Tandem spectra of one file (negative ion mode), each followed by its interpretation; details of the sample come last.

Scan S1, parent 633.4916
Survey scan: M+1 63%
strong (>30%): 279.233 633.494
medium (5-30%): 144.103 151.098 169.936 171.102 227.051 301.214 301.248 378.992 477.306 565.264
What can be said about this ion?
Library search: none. No confident formula. tR 2.8 min. Energy setting: 25.

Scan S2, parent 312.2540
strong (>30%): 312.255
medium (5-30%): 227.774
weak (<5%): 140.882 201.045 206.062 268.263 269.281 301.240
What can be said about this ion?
Tentative composition C18H34NO3-. A better scan would help confirm this. tR 2.8 min. Energy setting: 25.

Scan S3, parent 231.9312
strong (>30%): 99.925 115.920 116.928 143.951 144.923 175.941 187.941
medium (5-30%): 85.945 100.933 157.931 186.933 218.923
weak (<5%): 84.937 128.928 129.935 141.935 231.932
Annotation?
Likely inorganic or metal-containing ion. tR 2.9 min. Energy setting: 25.

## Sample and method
MS platform: Thermo Q Exactive Plus Orbitrap
Method: negative mode, reversed phase C18
Run type: pooled QC
This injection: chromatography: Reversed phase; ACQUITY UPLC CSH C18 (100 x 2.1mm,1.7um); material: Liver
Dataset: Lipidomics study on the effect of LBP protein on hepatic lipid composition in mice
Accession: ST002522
